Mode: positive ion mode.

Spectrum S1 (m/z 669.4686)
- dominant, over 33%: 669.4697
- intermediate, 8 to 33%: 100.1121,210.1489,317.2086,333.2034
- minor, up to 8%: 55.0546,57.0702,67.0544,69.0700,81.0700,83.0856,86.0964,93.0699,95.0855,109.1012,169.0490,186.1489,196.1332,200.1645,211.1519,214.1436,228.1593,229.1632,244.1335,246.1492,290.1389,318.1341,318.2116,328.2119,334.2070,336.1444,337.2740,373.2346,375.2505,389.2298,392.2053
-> Fragments with one fitting formula: 109.1012 C8H13+, 100.1121 C6H14N+, 95.0855 C7H11+, 86.0964 C5H12N+, 83.0856 C6H11+, 81.0700 C6H9+, 69.0700 C5H9+, 67.0544 C5H7+. Retention 541 s.

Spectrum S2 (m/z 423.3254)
- dominant, over 33%: 267.1744 [C19H23O+],423.3244 [C29H43O2+ (precursor)]
- intermediate, 8 to 33%: 69.0700 [C5H9+],81.0699 [C6H9+],83.0856 [C6H11+],95.0855 [C7H11+],107.0856 [C8H11+],109.1012 [C8H13+],165.0910 [C10H13O2+],185.1326 [C14H17+],195.1170 [C15H15+],213.1275 [C15H17O+],297.2211 [C21H29O+],321.2212 [C23H29O+],391.2997 [C28H39O+ loss of CH4O]
- minor, up to 8%: 55.0546 [C4H7+],57.0702 [C4H9+],59.0494 [C3H7O+],71.0856 [C5H11+],115.1117 [C7H15O+],121.1013 [C9H13+],123.1169 [C9H15+],157.1011 [C12H13+],171.1168 [C13H15+],173.0961 [C12H13O+],177.1640 [C13H21+],197.1322 [C15H17+],223.1481 [C17H19+],227.1429 [C16H19O+],241.1584 [C17H21O+],249.1640 [C19H21+],263.1795 [C20H23+],265.1588 [C19H21O+],268.1778,307.2054 [C22H27O+],382.2360
-> Ion formula probably C29H43O2+. Estimated probability 0.64. Retention 541 s.

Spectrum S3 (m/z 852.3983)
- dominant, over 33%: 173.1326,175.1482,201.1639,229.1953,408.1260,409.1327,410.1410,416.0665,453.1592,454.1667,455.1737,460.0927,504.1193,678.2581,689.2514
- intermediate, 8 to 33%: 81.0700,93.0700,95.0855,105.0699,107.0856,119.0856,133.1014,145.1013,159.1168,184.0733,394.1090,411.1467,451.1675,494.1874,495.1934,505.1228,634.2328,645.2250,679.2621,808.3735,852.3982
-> Fragments with one fitting formula: 173.1326 C13H17+, 159.1168 C12H15+, 145.1013 C11H13+, 133.1014 C10H13+, 119.0856 C9H11+, 107.0856 C8H11+, 105.0699 C8H9+, 95.0855 C7H11+, 93.0700 C7H9+, 81.0700 C6H9+. Retention 542 s.

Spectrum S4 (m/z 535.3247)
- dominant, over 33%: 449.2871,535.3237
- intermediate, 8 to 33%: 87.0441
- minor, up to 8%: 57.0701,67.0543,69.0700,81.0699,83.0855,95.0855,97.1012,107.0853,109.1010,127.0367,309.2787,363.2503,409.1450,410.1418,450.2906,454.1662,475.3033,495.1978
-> Fragments with one fitting formula: 87.0441 C4H7O2+, 81.0699 C6H9+, 69.0700 C5H9+. Tentative formulas, best first: C28H48NaO8+ (score 0.13, explains 77%). Retention 542 s.

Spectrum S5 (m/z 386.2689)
- dominant, over 33%: 170.1176 [C9H16NO2+],214.1074,368.2587 [C24H34NO2+ loss of H2O],386.2694 [C24H36NO3+ (precursor)]
- intermediate, 8 to 33%: 95.0856 [C7H11+],105.0699 [C8H9+],145.1012 [C11H13+],173.1325 [C13H17+],175.1482 [C13H19+],187.1483 [C14H19+],191.1796 [C14H23+],196.0968 [C10H14NO3+],196.1334 [C11H18NO2+],199.1482 [C15H19+]
- minor, up to 8%: 81.0699 [C6H9+],93.0699 [C7H9+],107.0856 [C8H11+],109.1013 [C8H13+],119.0855 [C9H11+],121.1012 [C9H13+],131.0856 [C10H11+],133.1013,135.1169 [C10H15+],147.1167 [C11H15+],159.1171,182.1177 [C10H16NO2+],188.0552,189.1640 [C14H21+],201.1640 [C15H21+],215.1110,217.1590 [C15H21O+],217.1949 [C16H25+],311.1882,358.2743 [C23H36NO2+ loss of CO],368.2230,369.2623
-> C24H36NO3+; most likely C24H35NO3 as [M+H]+. No structure assigned. Estimated probability 0.90. Retention 542 s.

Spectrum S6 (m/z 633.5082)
- dominant, over 33%: 67.0544 [C5H7+],81.0700 [C6H9+],93.0699 [C7H9+],95.0856 [C7H11+],107.0855 [C8H11+],109.1013 [C8H13+],121.1012 [C9H13+],135.1169 [C10H15+],149.1326 [C11H17+],243.2110 [C18H27+],261.2214 [C18H29O+]
- intermediate, 8 to 33%: 69.0700 [C5H9+],71.0856 [C5H11+],79.0543 [C6H7+],83.0856 [C6H11+],97.1012 [C7H13+],99.0805 [C6H11O+],105.0699 [C8H9+],119.0857 [C9H11+],123.1169 [C9H15+],131.0855 [C10H11+],133.1012 [C10H13+],145.1013 [C11H13+],147.1167 [C11H15+],159.1169 [C12H15+],161.1324 [C12H17+],163.1482 [C12H19+],173.1323 [C13H17+],187.1484 [C14H19+],277.2163 [C18H29O2+],335.2582 [C21H35O3+],337.2734 [C21H37O3+],339.2893 [C21H39O3+],351.2528 [C21H35O4+],353.2682 [C21H37O4+],615.4980 [C39H67O5+ loss of H2O]
-> Ion formula probably C39H69O6+. Retention 543 s.

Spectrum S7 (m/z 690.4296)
- dominant, over 33%: 177.0883 [C9H14NaO2+],207.0990 [C10H16NaO3+]
- intermediate, 8 to 33%: 95.0856 [C7H11+],97.1012 [C7H13+],163.0725 [C8H12NaO2+],184.0734 [C10H11NNaO+],283.1513 [C13H24NaO5+],336.1784 [C16H27NNaO5+],350.1934,351.2155,353.2296,409.2552
- minor, up to 8%: 57.0702 [C4H9+],67.0543 [C5H7+],69.0700 [C5H9+],81.0699 [C6H9+],83.0854 [C6H11+],93.0700 [C7H9+],109.1012 [C8H13+],125.0961 [C8H13O+],178.0923,189.1121 [C9H17O4+],208.1025,227.1275 [C12H19O4+],228.1310 [C8H19N3NaO3+],232.1307,265.1951 [C20H25+],269.1375 [C14H21O5+],284.1538,301.1634,309.2786,339.2903 [C21H39O3+],549.3776,549.4874,563.3313,577.3466
-> Ion formula probably C35H61N3NaO9+. Likely class: Peptidomimetics. Estimated probability 0.57. Retention 543 s.
Candidates for C35H61N3O9 [M+Na]+, with the chance of each: Enniatin A1, CCC(C)C1C(=O)OC(C(C)C)C(=O)N(C)C(C(C)CC)C(=O)OC(C(C)C)C(=O)N(C)C(C(C)C)C(=O)OC(C(C)C)C(=O)N1C, p=0.11; Enniatin I, CCC(C)C1OC(=O)C(C(C)C)N(C)C(=O)C(C(C)C)OC(=O)C(C(C)C)N(C)C(=O)C(C(C)CC)OC(=O)C(C(C)C)N(C)C1=O, p=0.08; none of these, p=0.81

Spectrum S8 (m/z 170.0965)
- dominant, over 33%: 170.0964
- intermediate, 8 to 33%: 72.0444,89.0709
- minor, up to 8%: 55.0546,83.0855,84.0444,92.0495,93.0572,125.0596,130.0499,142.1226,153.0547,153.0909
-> The ion is C12H12N+. Retention 543 s.

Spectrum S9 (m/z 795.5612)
- dominant, over 33%: 184.0733,337.2735
- intermediate, 8 to 33%: 67.0543 [C5H7+],69.0699 [C5H9+],81.0699 [C6H9+],86.0964 [C5H12N+],93.0699 [C7H9+],95.0855 [C7H11+],107.0855 [C8H11+],109.1012 [C8H13+],121.1012 [C9H13+],135.1168 [C10H15+],261.2213 [C18H29O+],335.2578,615.4973
- minor, up to 8%: 79.0542 [C6H7+],83.0855 [C6H11+],91.0541 [C7H7+],97.1012 [C7H13+],105.0699 [C8H9+],119.0855 [C9H11+],123.1168 [C9H15+],131.0855 [C10H11+],133.1012 [C10H13+],145.1012 [C11H13+],147.1168 [C11H15+],149.1324 [C11H17+],159.1167 [C12H15+],161.1324 [C12H17+],163.1481 [C12H19+],173.1323 [C13H17+],175.1483,243.2107 [C18H27+],338.2768,597.4888,613.4788
-> Ion formula probably C42H81N2NaO8P+. This ion alone may not settle the call. Estimated probability 0.84. Retention 544 s.

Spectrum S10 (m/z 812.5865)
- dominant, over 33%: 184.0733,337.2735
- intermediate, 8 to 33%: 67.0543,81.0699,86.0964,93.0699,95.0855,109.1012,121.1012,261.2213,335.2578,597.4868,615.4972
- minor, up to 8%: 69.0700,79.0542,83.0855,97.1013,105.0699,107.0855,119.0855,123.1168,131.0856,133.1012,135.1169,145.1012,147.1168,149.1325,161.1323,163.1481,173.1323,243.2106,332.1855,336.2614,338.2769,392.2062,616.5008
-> Fragments with one fitting formula: 161.1323 C12H17+, 149.1325 C11H17+, 147.1168 C11H15+, 135.1169 C10H15+, 133.1012 C10H13+, 123.1168 C9H15+, 121.1012 C9H13+, 109.1012 C8H13+, 107.0855 C8H11+, 95.0855 C7H11+, 93.0699 C7H9+, 86.0964 C5H12N+, 83.0855 C6H11+, 81.0699 C6H9+, 79.0542 C6H7+, 69.0700 C5H9+, 67.0543 C5H7+. Retention 544 s.

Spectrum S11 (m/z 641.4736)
- dominant, over 33%: 234.1489 [C14H20NO2+],280.1543 [C15H22NO4+]
- intermediate, 8 to 33%: 207.1380 [C13H19O2+],262.1439 [C15H20NO3+],281.1578
- minor, up to 8%: 176.1434,216.1384,235.1523,298.1651 [C15H24NO5+],477.3185
-> Ion formula probably C35H65N2O8+. Estimated probability 0.68. Retention 545 s.

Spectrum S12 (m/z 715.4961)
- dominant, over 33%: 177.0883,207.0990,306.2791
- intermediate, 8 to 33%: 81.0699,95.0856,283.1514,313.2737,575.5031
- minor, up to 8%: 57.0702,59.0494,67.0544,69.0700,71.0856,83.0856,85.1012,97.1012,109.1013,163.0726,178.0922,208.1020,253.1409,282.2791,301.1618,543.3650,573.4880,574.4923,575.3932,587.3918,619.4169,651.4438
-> Fragments with one fitting formula: 109.1013 C8H13+, 95.0856 C7H11+, 81.0699 C6H9+, 67.0544 C5H7+, 57.0702 C4H9+. Retention 546 s.

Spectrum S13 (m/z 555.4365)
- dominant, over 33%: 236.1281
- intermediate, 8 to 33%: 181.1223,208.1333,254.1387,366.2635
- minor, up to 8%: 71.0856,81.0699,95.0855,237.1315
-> Tentative formulas, best first: C31H59N2O6+ (score 0.73, explains 85%). If right, neutral C31H55NO6, [M+NH4]+. Under C31H59N2O6+: peaks explained: 366.2635 C21H36NO4+, 254.1387 C13H20NO4+, 236.1281 C13H18NO3+, 208.1333 C12H18NO2+, 181.1223 C11H17O2+. Retention 546 s.

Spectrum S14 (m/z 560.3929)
- dominant, over 33%: 199.0966 [C10H15O4+],560.3915 [C31H55NNaO6+ (precursor)]
- intermediate, 8 to 33%: 153.0910 [C9H13O2+],236.1284 [C13H18NO3+],448.2665 [C23H39NNaO6+]
- minor, up to 8%: 57.0702 [C4H9+],67.0543 [C5H7+],69.0700 [C5H9+],71.0856 [C5H11+],81.0699 [C6H9+],87.0440,93.0698 [C7H9+],95.0855 [C7H11+],107.0852 [C8H11+],109.1013 [C8H13+],135.0804 [C9H11O+],159.1169 [C12H15+],163.0748 [C10H11O2+],177.0885 [C9H14NaO2+],181.0860 [C10H13O3+],181.1223 [C11H17O2+],191.1065 [C12H15O2+],197.0813 [C10H13O4+],198.0842,200.1004,208.1330 [C12H18NO2+],216.1015,222.1460 [C11H21NNaO2+],254.1391 [C13H20NO4+],276.1206 [C13H19NNaO4+],293.1746 [C17H25O4+],311.2212 [C18H31O4+],336.1418 [C15H23NNaO6+],388.2458 [C21H35NNaO4+],449.2691,500.3709 [C29H51NNaO4+ loss of C2H4O2]
-> C31H55NNaO6+; most likely C31H55NO6 as [M+Na]+. No structure assigned. A better scan would help confirm this. Estimated probability 0.72. Retention 547 s.

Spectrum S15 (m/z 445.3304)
- dominant, over 33%: 69.0700 [C5H9+],343.2631 [C23H35O2+]
- intermediate, 8 to 33%: 55.0546 [C4H7+],57.0703 [C4H9+],67.0544 [C5H7+],81.0700 [C6H9+],83.0856 [C6H11+],93.0699 [C7H9+],95.0855 [C7H11+],105.0699 [C8H9+],107.0857 [C8H11+],109.1013 [C8H13+],119.0851 [C9H11+],121.1014 [C9H13+],123.1170 [C9H15+],125.1324 [C9H17+],133.1012 [C10H13+],135.1167 [C10H15+],145.1012 [C11H13+],147.1172 [C11H15+],149.1327 [C11H17+],159.1166 [C12H15+],161.1322 [C12H17+],214.1075,239.1804 [C18H23+],267.1743,285.1859 [C19H25O2+],327.2681 [C23H35O+],344.2657,393.3164,401.1887,409.2740,427.0501,427.1014,427.2833,428.2827
-> C28H45O4+; most likely C28H44O4 as [M+H]+. No structure assigned. Estimated probability 0.81. Retention 547 s.

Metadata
Species: Alternaria
MS platform: Q Exactive
Study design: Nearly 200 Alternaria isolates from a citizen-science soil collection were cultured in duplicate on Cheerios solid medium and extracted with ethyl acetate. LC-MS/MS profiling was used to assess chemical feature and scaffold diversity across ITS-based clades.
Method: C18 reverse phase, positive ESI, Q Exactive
Material: fungal culture extract
Time: 3 weeks
Extract: ethyl acetate
Dataset: Chemical and Genetic Fungal Diversity
Tags: LCMS, ALTERNARIA
Repository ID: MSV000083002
